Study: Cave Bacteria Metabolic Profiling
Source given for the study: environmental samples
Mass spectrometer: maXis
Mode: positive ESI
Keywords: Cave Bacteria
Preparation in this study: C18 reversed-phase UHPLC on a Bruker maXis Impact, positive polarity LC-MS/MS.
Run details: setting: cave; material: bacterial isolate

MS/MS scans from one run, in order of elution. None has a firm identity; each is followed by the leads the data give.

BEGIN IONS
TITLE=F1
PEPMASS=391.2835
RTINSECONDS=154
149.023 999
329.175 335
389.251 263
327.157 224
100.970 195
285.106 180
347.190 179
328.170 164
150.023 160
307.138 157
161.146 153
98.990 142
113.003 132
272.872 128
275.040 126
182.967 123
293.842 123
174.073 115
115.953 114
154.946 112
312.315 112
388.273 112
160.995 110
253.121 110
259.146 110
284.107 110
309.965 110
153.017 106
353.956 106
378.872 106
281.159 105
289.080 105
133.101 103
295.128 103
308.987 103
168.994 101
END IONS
Best ion formula, uncertain: C24H39O4+. Much of the strong signal is not assigned to this ion.

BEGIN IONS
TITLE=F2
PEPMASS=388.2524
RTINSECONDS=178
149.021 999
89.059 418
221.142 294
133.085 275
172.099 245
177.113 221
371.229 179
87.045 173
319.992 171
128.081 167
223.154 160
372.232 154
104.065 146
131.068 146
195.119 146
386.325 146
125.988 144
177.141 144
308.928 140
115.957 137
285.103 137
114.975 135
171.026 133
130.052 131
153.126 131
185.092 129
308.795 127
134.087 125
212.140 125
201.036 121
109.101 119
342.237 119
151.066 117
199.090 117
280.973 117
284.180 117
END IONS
Precursor loses NH3 to 371.229. Low-mass fragments fit 89.059 C4H9O2+, 87.045 C4H7O2+. Often a marker: 89.059 (polyethylene glycol unit); isomers are possible.

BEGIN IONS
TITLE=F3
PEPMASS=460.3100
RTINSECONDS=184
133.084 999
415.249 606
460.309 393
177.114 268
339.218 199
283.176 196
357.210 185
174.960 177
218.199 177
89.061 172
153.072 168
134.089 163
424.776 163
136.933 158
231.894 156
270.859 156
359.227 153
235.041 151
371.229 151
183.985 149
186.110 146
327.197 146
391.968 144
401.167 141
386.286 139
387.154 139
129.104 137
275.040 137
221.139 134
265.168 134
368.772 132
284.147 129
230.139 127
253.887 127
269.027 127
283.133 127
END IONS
Precursor loses C2H7N to 415.249. Low-mass fragments fit 89.061 C4H9O2+. Often a marker: 89.061 (polyethylene glycol unit); isomers are possible.

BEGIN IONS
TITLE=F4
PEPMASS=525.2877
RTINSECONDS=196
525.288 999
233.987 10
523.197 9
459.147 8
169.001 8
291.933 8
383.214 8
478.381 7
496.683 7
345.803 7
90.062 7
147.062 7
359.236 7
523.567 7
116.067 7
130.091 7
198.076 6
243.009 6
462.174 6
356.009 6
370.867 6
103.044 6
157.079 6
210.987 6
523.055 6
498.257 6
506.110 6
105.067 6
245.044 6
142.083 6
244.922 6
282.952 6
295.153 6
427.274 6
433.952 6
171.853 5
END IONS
Best ion formula, uncertain: C22H46NaO12+. This ion alone may not settle the call.

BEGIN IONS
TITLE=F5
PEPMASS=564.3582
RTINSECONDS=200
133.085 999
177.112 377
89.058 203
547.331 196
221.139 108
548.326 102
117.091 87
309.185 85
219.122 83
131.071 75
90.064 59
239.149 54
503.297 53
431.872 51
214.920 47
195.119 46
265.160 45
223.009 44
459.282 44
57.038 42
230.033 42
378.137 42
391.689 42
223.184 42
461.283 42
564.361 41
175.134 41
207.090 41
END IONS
[M+NH4]+ of C24H50O13, probably dodecaethylene glycol, OCCOCCOCCOCCOCCOCCOCCOCCOCCOCCOCCOCCO. Likely class: Organooxygen compounds.
Candidates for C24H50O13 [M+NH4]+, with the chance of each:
  dodecaethylene glycol, OCCOCCOCCOCCOCCOCCOCCOCCOCCOCCOCCOCCO, p=0.89
  none of these, p=0.11
Assigned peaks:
  m/z 564.361 precursor
  m/z 548.326 C23H50NO13+
  m/z 547.331 C24H51O13+
  m/z 459.282 C20H43O11+
  m/z 309.185 C21H25O2+
  m/z 265.160 C19H21O+
  m/z 239.149 C10H23O6+
  m/z 223.009 C6H7O9+
  m/z 221.139 C10H21O5+
  m/z 219.122 C10H19O5+
  m/z 195.119 C15H15+
  m/z 177.112 C8H17O4+
  m/z 175.134 C9H19O3+
  m/z 133.085 C6H13O3+
  m/z 131.071 C6H11O3+
  m/z 117.091 C6H13O2+
  m/z 89.058 C4H9O2+

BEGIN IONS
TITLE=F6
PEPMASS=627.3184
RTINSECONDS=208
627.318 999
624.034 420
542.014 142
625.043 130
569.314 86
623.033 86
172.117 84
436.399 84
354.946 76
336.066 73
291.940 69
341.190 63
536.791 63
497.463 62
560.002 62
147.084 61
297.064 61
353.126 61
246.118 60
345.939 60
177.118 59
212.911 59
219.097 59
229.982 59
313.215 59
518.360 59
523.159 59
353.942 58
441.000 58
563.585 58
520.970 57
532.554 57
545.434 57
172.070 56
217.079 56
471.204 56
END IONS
Best ion formula, uncertain: C31H43N6O8+. The call may need more than this one scan.

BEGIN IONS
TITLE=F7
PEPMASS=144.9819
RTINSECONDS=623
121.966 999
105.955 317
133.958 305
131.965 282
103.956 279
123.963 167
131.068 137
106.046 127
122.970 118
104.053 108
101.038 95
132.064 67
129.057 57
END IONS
Reads as inorganic or metal-containing ion.
